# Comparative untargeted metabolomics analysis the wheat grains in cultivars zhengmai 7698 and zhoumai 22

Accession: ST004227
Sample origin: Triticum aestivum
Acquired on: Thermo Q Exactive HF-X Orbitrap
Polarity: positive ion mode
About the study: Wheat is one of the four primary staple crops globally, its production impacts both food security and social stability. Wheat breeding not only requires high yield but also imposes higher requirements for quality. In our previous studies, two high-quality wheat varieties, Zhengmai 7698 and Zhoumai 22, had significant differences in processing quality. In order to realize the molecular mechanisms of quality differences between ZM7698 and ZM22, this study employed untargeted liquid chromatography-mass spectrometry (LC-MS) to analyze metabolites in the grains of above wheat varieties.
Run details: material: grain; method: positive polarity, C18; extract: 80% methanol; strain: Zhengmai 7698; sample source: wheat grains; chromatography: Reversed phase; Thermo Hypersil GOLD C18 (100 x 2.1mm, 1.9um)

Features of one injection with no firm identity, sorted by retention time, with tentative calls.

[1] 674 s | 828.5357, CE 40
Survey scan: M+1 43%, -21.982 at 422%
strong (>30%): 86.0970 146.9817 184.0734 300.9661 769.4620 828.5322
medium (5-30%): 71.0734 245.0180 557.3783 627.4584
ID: Tentatively the lipid PC 34:2;O3 (C42H80NO11P, [M+Na]+). Confidence 0.55.
Fragment ions: 86.0970: C5H12N+; 146.9817: C2H5NaO4P+; 245.0180: C8H7NO8+•; 769.4620: C39H71NaO11P+ (loss of C3H9N); 828.5322: C42H80NNaO11P+ precursor

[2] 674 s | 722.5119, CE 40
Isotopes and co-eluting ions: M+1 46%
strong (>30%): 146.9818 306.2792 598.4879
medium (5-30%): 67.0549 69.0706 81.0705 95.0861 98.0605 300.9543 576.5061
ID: Tentatively the lipid PE 36:4 (C41H74NO8P, [M+H-H2O]+). This ion alone may not settle the call. Confidence 0.50.
Fragment ions: 67.0549: C5H7+; 69.0706: C5H9+; 81.0705: C6H9+; 95.0861: C7H11+; 98.0605: C5H8NO+; 306.2792: C20H36NO+

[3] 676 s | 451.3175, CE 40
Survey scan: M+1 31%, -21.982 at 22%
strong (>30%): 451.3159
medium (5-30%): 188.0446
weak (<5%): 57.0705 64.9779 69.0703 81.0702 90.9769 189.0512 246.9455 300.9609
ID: By mass alone: 81.0702 C6H9+, 69.0703 C5H9+, 57.0705 C4H9+.

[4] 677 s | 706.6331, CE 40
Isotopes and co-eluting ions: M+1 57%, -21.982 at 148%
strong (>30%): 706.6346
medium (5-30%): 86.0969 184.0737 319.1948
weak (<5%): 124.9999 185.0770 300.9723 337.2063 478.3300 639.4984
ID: By mass alone: 86.0969 C5H12N+.

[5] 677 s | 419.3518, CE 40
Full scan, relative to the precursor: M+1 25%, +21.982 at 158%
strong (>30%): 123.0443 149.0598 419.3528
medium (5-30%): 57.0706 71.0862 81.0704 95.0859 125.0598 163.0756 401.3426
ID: Tentatively 1-(3,5-dihydroxyphenyl)henicosan-2-one, CCCCCCCCCCCCCCCCCCCC(=O)Cc1cc(O)cc(O)c1 or a related isomer (C27H46O3, [M+H]+). Confidence 0.50.
Chance of each structure for C27H46O3 [M+H]+: 1-(3,5-dihydroxyphenyl)henicosan-2-one, CCCCCCCCCCCCCCCCCCCC(=O)Cc1cc(O)cc(O)c1, p=35%; not listed, p=65%
Fragment ions: 57.0706: C4H9+; 71.0862: C5H11+; 81.0704: C6H9+; 95.0859: C7H11+; 123.0443: C7H7O2+; 125.0598: C7H9O2+; 149.0598: C9H9O2+; 163.0756: C10H11O2+; 401.3426: C27H45O2+ (loss of H2O); 419.3528: C27H47O3+ precursor

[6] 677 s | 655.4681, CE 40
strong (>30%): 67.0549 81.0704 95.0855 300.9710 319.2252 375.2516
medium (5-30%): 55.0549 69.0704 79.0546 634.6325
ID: By mass alone: 95.0855 C7H11+, 81.0704 C6H9+, 79.0546 C6H7+, 69.0704 C5H9+, 67.0549 C5H7+, 55.0549 C4H7+. The spectrum may be mixed.

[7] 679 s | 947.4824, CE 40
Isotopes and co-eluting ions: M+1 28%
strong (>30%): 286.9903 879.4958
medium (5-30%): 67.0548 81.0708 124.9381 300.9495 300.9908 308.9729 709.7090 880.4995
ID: By mass alone: 81.0708 C6H9+, 67.0548 C5H7+.

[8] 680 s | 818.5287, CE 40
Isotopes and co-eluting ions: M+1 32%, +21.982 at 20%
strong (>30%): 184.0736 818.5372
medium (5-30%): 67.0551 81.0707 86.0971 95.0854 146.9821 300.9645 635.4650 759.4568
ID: Precursor loses C3H9N to 759.4568. By mass alone: 95.0854 C7H11+, 86.0971 C5H12N+, 81.0707 C6H9+, 67.0551 C5H7+.
